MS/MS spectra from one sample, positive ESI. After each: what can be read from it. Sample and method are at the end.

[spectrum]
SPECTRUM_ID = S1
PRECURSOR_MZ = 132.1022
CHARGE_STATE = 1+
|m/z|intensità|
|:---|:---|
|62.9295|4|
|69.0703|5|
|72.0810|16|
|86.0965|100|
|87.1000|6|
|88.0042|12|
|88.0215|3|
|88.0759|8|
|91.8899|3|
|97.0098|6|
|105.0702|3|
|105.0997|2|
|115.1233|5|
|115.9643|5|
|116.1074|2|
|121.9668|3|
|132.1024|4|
Tentatively Leucine, CC(C)CC(N)C(=O)O or a related isomer (C6H13NO2, [M+H]+). Likely class: Carboxylic acids and derivatives. (p = 0.68). Eluted at 293 s.
Peak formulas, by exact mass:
  m/z 132.1024 C6H14NO2+ precursor
  m/z 88.0759 C4H10NO+ (C2H4O lost)
  m/z 86.0965 C5H12N+ (CH2O2 lost)
  m/z 72.0810 C4H10N+ (C2H4O2 lost)
  m/z 69.0703 C5H9+ (CH5NO2 lost)
Chance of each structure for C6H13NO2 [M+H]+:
  0.68 Leucine, CC(C)CC(N)C(=O)O
  0.05 Isoleucine, CCC(C)C(N)C(=O)O
  0.27 something else

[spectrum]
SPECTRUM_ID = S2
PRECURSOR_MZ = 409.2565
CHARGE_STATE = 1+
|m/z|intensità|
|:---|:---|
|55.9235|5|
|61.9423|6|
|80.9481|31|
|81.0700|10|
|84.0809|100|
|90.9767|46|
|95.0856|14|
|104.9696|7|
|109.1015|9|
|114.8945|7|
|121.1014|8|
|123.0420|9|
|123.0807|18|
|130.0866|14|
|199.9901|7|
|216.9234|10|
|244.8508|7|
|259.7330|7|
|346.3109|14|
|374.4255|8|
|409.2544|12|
Low-mass fragments fit 130.0866 C6H12NO2+, 123.0807 C8H11O+, 121.1014 C9H13+, 109.1015 C8H13+, 95.0856 C7H11+, 84.0809 C5H10N+, 81.0700 C6H9+. Commonly read as 84.0809 (lysine or pipecolate immonium), though other structures fit. No confident formula. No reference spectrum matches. Eluted at 296 s.

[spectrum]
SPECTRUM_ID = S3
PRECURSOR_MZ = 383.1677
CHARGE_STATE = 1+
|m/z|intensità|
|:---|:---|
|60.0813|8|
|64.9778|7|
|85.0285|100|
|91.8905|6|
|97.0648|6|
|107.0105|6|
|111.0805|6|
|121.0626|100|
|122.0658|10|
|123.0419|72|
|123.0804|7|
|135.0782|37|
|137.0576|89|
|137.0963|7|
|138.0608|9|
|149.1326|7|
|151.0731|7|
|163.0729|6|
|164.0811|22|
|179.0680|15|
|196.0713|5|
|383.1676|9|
Likely formula C17H28O8 ([M+Na]+, ion C17H28NaO8+). This scan alone may not settle the call. (p = 0.82). Eluted at 294 s.
Peak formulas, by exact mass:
  m/z 383.1676 C17H28NaO8+ precursor
  m/z 179.0680 C8H12NaO3+
  m/z 163.0729 C8H12NaO2+
  m/z 151.0731 C7H12NaO2+
  m/z 149.1326 C11H17+
  m/z 137.0963 C9H13O+
  m/z 137.0576 C6H10NaO2+
  m/z 135.0782 C7H12NaO+
  m/z 123.0804 C8H11O+
  m/z 123.0419 C5H8NaO2+
  m/z 121.0626 C6H10NaO+
  m/z 111.0805 C7H11O+
  m/z 107.0105 C4H4NaO2+
  m/z 97.0648 C6H9O+
  m/z 85.0285 C4H5O2+

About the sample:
Sample origin: Mus musculus
MS platform: Q Exactive
Run details: treatment: mono-colonized with Fusobacterium mortiforum; material: feces
Dataset: Mono-Colonized GF Reporter Mice
